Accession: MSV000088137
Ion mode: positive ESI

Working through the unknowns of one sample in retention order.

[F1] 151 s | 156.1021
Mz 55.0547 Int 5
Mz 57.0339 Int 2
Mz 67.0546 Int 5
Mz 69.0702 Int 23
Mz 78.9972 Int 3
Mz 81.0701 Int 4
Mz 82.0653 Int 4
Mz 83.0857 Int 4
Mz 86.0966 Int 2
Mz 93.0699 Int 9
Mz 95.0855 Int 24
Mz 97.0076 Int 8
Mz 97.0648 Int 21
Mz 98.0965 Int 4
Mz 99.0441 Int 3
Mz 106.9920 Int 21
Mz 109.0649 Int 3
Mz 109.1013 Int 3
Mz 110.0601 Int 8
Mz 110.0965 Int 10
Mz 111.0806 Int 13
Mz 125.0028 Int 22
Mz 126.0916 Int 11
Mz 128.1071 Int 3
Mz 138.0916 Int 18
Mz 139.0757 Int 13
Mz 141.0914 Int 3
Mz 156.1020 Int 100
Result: Likely formula C8H13NO2 ([M+H]+, ion C8H14NO2+). Confidence 0.79.
Annotated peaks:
156.1020 = C8H14NO2+ precursor
139.0757 = C8H11O2+ loss of NH3
138.0916 = C8H12NO+ loss of H2O
128.1071 = C7H14NO+ loss of CO
126.0916 = C7H12NO+ loss of CH2O
111.0806 = C7H11O+ loss of CH3NO
110.0965 = C7H12N+ loss of CH2O2
110.0601 = C6H8NO+ loss of C2H6O
109.0649 = C7H9O+ loss of CH5NO
99.0441 = C5H7O2+ loss of C3H7N
98.0965 = C6H12N+ loss of C2H2O2
97.0648 = C6H9O+ loss of C2H5NO
95.0855 = C7H11+ loss of CH3NO2
93.0699 = C7H9+ loss of CH5NO2
86.0966 = C5H12N+ loss of C3H2O2
83.0857 = C6H11+ loss of C2H3NO2
82.0653 = C5H8N+ loss of C3H6O2
81.0701 = C6H9+ loss of C2H5NO2
69.0702 = C5H9+ loss of C3H5NO2
67.0546 = C5H7+ loss of C3H7NO2
57.0339 = C3H5O+ loss of C5H9NO
55.0547 = C4H7+

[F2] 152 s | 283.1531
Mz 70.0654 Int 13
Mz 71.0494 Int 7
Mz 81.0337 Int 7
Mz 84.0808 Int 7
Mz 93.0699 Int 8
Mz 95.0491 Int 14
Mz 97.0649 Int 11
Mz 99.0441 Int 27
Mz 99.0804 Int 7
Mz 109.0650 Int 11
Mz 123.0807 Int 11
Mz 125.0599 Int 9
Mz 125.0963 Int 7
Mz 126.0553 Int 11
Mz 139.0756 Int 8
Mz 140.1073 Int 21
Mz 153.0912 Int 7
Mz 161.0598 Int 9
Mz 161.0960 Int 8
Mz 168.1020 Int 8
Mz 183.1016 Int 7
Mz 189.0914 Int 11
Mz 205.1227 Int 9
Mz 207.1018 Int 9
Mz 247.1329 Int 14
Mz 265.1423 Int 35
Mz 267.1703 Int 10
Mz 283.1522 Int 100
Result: Neutral losses: H2O to 265.1423, 2 H2O to 247.1329. Fragments with one fitting formula: 140.1073 C8H14NO+, 125.0963 C8H13O+, 125.0599 C7H9O2+, 123.0807 C8H11O+, 109.0650 C7H9O+, 99.0804 C6H11O+, 99.0441 C5H7O2+, 97.0649 C6H9O+, 95.0491 C6H7O+, 93.0699 C7H9+, 84.0808 C5H10N+, 81.0337 C5H5O+, 71.0494 C4H7O+, 70.0654 C4H8N+. Often a marker: 84.0808 (lysine or pipecolate immonium), 70.0654 (proline immonium); isomers are possible.

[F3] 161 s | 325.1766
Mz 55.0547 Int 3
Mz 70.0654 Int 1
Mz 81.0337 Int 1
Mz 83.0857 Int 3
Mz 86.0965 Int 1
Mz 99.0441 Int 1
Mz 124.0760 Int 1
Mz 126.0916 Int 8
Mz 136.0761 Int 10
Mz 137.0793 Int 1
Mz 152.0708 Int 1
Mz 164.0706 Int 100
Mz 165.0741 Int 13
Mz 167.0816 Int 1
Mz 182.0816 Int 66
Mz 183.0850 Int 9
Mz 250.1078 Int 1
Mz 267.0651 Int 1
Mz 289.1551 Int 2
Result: Best ion formula, uncertain: C16H25N2O5+. This scan alone may not settle the call. Confidence 0.73.
Annotated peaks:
182.0816 = C9H12NO3+
164.0706 = C9H10NO2+
136.0761 = C8H10NO+
126.0916 = C7H12NO+

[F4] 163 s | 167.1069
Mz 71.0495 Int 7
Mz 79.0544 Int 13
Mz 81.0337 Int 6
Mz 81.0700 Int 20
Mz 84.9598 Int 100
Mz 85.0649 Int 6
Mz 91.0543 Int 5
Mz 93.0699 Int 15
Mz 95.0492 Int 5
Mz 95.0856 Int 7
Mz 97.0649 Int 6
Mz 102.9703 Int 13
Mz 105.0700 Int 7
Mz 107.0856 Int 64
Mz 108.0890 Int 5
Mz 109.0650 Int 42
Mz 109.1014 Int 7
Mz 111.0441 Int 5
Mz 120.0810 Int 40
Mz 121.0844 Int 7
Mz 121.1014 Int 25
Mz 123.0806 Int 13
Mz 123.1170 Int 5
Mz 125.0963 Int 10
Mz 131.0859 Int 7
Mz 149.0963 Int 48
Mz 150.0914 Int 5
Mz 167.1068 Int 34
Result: Neutral losses: H2O to 149.0963, CH2O2 to 121.1014, C2H4O2 to 107.0856. Fragments with one fitting formula: 149.0963 C10H13O+, 125.0963 C8H13O+, 123.0806 C8H11O+, 121.1014 C9H13+, 120.0810 C8H10N+, 111.0441 C6H7O2+, 109.1014 C8H13+, 109.0650 C7H9O+, 107.0856 C8H11+, 105.0700 C8H9+, 97.0649 C6H9O+, 95.0856 C7H11+, 95.0492 C6H7O+, 93.0699 C7H9+, 91.0543 C7H7+, 85.0649 C5H9O+, 81.0700 C6H9+, 81.0337 C5H5O+, 79.0544 C6H7+, 71.0495 C4H7O+. Often a marker: 120.0810 (phenylalanine immonium); isomers are possible.

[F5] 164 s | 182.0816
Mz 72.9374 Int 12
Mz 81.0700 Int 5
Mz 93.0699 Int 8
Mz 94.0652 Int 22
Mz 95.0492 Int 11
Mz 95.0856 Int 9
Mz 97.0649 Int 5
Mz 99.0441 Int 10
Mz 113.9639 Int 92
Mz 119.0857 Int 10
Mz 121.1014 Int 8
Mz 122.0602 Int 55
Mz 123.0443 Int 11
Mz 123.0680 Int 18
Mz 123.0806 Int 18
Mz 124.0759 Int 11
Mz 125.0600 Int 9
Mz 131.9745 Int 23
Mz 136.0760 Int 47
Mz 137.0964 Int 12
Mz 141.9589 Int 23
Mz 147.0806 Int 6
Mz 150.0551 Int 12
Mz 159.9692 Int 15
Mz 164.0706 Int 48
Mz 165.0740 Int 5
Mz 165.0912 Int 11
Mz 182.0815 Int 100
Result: Likely formula C9H11NO3 ([M+H]+, ion C9H12NO3+). Confidence 0.82.
Annotated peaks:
182.0815 = C9H12NO3+ precursor
164.0706 = C9H10NO2+ loss of H2O
150.0551 = C8H8NO2+ loss of CH4O
136.0760 = C8H10NO+ loss of CH2O2
125.0600 = C7H9O2+ loss of C2H3NO
124.0759 = C7H10NO+ loss of C2H2O2
123.0806 = C8H11O+ loss of CHNO2
123.0680 = C7H9NO+•
123.0443 = C7H7O2+ loss of C2H5NO
122.0602 = C7H8NO+ loss of C2H4O2
99.0441 = C5H7O2+ loss of C4H5NO
97.0649 = C6H9O+ loss of C3H3NO2
95.0856 = C7H11+ loss of C2HNO3
95.0492 = C6H7O+ loss of C3H5NO2
94.0652 = C6H8N+ loss of C3H4O3
93.0699 = C7H9+ loss of C2H3NO3
81.0700 = C6H9+

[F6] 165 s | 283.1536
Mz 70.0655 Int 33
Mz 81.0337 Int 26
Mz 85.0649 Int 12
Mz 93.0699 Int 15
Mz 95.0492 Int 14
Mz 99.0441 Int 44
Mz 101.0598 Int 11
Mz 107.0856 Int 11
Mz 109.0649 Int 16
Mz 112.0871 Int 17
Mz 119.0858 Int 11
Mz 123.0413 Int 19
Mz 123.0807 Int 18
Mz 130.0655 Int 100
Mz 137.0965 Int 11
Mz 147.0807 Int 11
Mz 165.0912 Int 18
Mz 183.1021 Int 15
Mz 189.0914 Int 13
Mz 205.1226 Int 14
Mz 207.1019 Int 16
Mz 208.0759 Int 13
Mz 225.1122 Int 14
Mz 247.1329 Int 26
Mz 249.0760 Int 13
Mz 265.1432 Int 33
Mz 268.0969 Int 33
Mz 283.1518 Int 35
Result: Neutral losses: H2O to 265.1432, 2 H2O to 247.1329, C6H10O4 to 137.0965. Fragments with one fitting formula: 137.0965 C9H13O+, 130.0655 C9H8N+, 123.0807 C8H11O+, 119.0858 C9H11+, 112.0871 C5H10N3+, 109.0649 C7H9O+, 107.0856 C8H11+, 101.0598 C5H9O2+, 99.0441 C5H7O2+, 95.0492 C6H7O+, 93.0699 C7H9+, 85.0649 C5H9O+, 81.0337 C5H5O+, 70.0655 C4H8N+. Often a marker: 130.0655 (indole methylene), 70.0655 (proline immonium); isomers are possible.

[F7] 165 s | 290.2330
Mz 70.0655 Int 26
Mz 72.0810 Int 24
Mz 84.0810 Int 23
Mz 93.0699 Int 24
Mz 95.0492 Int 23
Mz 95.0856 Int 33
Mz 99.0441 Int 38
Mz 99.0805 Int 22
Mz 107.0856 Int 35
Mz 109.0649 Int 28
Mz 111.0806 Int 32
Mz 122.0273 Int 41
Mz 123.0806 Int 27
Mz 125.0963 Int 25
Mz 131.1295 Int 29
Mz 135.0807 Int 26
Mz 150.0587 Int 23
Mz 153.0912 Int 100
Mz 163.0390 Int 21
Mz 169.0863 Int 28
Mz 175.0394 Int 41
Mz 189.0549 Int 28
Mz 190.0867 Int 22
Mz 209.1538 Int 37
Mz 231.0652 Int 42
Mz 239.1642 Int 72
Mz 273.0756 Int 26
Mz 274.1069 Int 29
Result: Best ion formula, uncertain: C15H32NO4+. Confidence 0.78.
Annotated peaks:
209.1538 = C13H21O2+ loss of C2H11NO2
153.0912 = C9H13O2+
135.0807 = C9H11O+
125.0963 = C8H13O+
123.0806 = C8H11O+
111.0806 = C7H11O+
109.0649 = C7H9O+
107.0856 = C8H11+
99.0805 = C6H11O+
99.0441 = C5H7O2+
95.0856 = C7H11+
95.0492 = C6H7O+
93.0699 = C7H9+

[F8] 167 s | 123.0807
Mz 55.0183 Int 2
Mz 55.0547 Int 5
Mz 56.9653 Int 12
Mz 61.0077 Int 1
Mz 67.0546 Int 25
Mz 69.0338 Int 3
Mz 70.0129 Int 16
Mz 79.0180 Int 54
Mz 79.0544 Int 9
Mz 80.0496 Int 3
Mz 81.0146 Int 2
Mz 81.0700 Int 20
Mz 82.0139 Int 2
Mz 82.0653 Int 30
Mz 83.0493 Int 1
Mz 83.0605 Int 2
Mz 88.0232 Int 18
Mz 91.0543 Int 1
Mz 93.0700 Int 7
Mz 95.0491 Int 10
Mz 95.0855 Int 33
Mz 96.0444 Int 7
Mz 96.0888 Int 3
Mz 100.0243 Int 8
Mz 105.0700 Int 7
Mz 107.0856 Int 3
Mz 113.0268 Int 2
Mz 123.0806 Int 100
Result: Likely formula C8H10O ([M+H]+, ion C8H11O+). Confidence 0.85.
Annotated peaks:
123.0806 = C8H11O+ precursor
105.0700 = C8H9+ loss of H2O
95.0855 = C7H11+ loss of CO
95.0491 = C6H7O+ loss of C2H4
93.0700 = C7H9+ loss of CH2O
81.0700 = C6H9+ loss of C2H2O
79.0544 = C6H7+ loss of C2H4O
79.0180 = C5H3O+ loss of C3H8
69.0338 = C4H5O+ loss of C4H6
67.0546 = C5H7+ loss of C3H4O
55.0547 = C4H7+ loss of C4H4O

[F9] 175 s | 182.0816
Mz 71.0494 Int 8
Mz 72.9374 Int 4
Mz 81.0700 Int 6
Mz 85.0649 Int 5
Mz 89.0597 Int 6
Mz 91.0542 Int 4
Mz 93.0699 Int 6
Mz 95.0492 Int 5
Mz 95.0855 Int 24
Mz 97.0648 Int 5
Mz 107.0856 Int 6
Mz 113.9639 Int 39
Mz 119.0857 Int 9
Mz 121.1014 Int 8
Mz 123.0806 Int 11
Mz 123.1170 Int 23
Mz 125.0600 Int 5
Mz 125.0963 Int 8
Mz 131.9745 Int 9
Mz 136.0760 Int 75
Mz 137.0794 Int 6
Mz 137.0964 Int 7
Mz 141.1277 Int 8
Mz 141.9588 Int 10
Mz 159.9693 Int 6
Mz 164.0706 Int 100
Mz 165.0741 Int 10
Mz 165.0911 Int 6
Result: Likely formula C9H11NO3 ([M+H]+, ion C9H12NO3+). Confidence 0.87.
Annotated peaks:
164.0706 = C9H10NO2+ loss of H2O
136.0760 = C8H10NO+ loss of CH2O2
125.0600 = C7H9O2+ loss of C2H3NO
123.0806 = C8H11O+ loss of CHNO2
107.0856 = C8H11+ loss of CHNO3
97.0648 = C6H9O+ loss of C3H3NO2
95.0855 = C7H11+ loss of C2HNO3
95.0492 = C6H7O+ loss of C3H5NO2
93.0699 = C7H9+ loss of C2H3NO3
89.0597 = C4H9O2+ loss of C5H3NO
85.0649 = C5H9O+ loss of C4H3NO2
81.0700 = C6H9+
71.0494 = C4H7O+

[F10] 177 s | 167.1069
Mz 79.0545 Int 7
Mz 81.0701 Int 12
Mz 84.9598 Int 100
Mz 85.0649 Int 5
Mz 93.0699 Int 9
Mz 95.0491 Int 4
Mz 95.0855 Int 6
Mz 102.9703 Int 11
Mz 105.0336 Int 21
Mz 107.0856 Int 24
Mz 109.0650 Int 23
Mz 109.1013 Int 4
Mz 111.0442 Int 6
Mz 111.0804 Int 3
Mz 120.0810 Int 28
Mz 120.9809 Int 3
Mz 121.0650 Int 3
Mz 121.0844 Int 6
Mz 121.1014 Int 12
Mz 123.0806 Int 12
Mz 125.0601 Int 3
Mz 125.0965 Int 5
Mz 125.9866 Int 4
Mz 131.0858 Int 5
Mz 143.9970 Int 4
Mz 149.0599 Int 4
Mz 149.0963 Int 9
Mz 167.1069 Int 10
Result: Neutral losses: CH2O2 to 121.1014, C2H4O2 to 107.0856. Fragments with one fitting formula: 149.0963 C10H13O+, 125.0965 C8H13O+, 123.0806 C8H11O+, 121.1014 C9H13+, 120.0810 C8H10N+, 111.0442 C6H7O2+, 109.0650 C7H9O+, 107.0856 C8H11+, 95.0855 C7H11+, 93.0699 C7H9+, 85.0649 C5H9O+, 81.0701 C6H9+, 79.0545 C6H7+. Often a marker: 120.0810 (phenylalanine immonium); isomers are possible.

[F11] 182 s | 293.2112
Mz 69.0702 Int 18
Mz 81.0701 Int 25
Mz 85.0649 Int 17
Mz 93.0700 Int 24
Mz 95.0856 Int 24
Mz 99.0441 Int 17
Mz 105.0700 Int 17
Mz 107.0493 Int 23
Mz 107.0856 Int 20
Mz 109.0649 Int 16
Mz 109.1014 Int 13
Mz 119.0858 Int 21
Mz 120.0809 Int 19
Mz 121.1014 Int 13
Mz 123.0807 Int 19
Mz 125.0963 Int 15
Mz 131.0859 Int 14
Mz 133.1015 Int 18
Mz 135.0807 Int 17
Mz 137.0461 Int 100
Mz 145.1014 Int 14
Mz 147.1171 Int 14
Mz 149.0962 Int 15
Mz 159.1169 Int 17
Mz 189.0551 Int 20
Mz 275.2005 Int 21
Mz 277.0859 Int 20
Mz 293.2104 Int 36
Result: Neutral losses: H2O to 275.2005. Fragments with one fitting formula: 159.1169 C12H15+, 149.0962 C10H13O+, 147.1171 C11H15+, 145.1014 C11H13+, 135.0807 C9H11O+, 133.1015 C10H13+, 131.0859 C10H11+, 125.0963 C8H13O+, 123.0807 C8H11O+, 121.1014 C9H13+, 119.0858 C9H11+, 109.1014 C8H13+, 109.0649 C7H9O+, 107.0856 C8H11+, 107.0493 C7H7O+, 105.0700 C8H9+, 99.0441 C5H7O2+, 95.0856 C7H11+, 93.0700 C7H9+, 85.0649 C5H9O+, 81.0701 C6H9+, 69.0702 C5H9+.

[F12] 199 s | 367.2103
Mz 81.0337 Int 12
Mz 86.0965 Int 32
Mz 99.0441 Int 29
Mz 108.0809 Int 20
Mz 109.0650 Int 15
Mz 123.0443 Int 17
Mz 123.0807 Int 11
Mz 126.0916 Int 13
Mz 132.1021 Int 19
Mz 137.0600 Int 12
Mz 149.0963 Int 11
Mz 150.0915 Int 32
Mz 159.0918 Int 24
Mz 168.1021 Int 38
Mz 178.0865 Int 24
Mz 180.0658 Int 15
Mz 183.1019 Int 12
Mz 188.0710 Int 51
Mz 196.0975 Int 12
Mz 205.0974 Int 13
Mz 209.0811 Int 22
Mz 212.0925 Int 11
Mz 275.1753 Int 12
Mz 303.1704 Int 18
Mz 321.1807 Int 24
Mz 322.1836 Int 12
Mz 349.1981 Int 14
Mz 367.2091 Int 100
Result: Fragments with one fitting formula: 159.0918 C10H11N2+, 150.0915 C9H12NO+, 149.0963 C10H13O+, 132.1021 C6H14NO2+, 126.0916 C7H12NO+, 123.0807 C8H11O+, 123.0443 C7H7O2+, 109.0650 C7H9O+, 108.0809 C7H10N+, 99.0441 C5H7O2+, 86.0965 C5H12N+, 81.0337 C5H5O+. Often a marker: 159.0918 (tryptophan immonium), 86.0965 (leucine or isoleucine immonium); isomers are possible. Ranked ion formulas (unconfirmed): C16H27N6O4+ (score 0.26, explains 100%).

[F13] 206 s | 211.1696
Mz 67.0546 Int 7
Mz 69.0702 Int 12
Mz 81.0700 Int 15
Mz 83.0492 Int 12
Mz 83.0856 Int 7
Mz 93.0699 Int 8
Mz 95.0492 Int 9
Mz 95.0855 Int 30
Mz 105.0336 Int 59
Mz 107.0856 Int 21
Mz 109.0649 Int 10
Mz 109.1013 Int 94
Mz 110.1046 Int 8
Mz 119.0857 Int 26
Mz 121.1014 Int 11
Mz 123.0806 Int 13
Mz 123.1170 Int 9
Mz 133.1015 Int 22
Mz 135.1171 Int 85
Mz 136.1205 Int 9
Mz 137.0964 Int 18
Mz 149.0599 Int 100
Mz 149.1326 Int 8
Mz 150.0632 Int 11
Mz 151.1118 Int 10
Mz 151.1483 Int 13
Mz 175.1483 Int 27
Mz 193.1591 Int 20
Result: Likely formula C13H22O2 ([M+H]+, ion C13H23O2+). Confidence 0.98.
Annotated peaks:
193.1591 = C13H21O+ loss of H2O
175.1483 = C13H19+ loss of 2 H2O
151.1483 = C11H19+ loss of C2H4O2
151.1118 = C10H15O+ loss of C3H8O
149.1326 = C11H17+ loss of C2H6O2
137.0964 = C9H13O+ loss of C4H10O
135.1171 = C10H15+ loss of C3H8O2
133.1015 = C10H13+ loss of C3H10O2
123.1170 = C9H15+ loss of C4H8O2
123.0806 = C8H11O+ loss of C5H12O
121.1014 = C9H13+ loss of C4H10O2
109.1013 = C8H13+
109.0649 = C7H9O+
107.0856 = C8H11+
95.0855 = C7H11+
95.0492 = C6H7O+
93.0699 = C7H9+
83.0856 = C6H11+
83.0492 = C5H7O+
81.0700 = C6H9+
69.0702 = C5H9+
67.0546 = C5H7+

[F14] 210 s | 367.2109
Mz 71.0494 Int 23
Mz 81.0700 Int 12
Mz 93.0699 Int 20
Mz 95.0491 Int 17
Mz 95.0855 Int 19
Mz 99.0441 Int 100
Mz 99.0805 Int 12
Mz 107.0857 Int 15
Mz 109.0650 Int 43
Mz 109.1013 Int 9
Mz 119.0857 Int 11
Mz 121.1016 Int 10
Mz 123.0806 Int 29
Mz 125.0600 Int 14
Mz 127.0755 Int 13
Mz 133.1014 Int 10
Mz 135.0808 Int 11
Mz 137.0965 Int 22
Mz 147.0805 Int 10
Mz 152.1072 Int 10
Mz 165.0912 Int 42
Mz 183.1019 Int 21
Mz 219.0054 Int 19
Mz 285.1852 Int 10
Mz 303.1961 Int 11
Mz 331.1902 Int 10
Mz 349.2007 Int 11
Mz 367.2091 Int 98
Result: Neutral losses: H2O to 349.2007, CH2O2 + H2O to 303.1961. Ranked ion formulas (unconfirmed): C20H31O6+ (score 0.89, explains 95%). Assuming C20H31O6+: main product ions: 349.2007 C20H29O5+, 331.1902 C20H27O4+, 303.1961 C19H27O3+, 285.1852 C19H25O2+, 183.1019 C10H15O3+, 165.0912 C10H13O2+, 147.0805 C10H11O+, 137.0965 C9H13O+, 135.0808 C9H11O+, 133.1014 C10H13+, 127.0755 C7H11O2+, 125.0600 C7H9O2+, 123.0806 C8H11O+, 121.1016 C9H13+, 119.0857 C9H11+, 109.1013 C8H13+, 109.0650 C7H9O+, 107.0857 C8H11+, 99.0805 C6H11O+, 99.0441 C5H7O2+, 95.0855 C7H11+, 95.0491 C6H7O+, 93.0699 C7H9+, 81.0700 C6H9+, 71.0494 C4H7O+.

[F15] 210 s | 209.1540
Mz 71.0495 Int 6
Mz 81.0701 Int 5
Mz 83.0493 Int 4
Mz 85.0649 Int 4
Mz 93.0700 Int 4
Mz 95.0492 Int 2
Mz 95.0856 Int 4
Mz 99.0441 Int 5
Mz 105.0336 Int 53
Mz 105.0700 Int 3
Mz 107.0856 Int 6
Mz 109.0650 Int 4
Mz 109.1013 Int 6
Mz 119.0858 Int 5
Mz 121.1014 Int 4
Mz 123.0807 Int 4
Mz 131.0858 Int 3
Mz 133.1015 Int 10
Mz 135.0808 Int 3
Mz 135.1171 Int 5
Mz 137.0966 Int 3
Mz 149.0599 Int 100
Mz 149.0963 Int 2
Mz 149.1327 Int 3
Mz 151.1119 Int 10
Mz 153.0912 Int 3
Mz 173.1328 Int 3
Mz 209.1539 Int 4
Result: Likely formula C13H20O2 ([M+H]+, ion C13H21O2+). Some main peaks are unassigned, so the spectrum may be mixed.
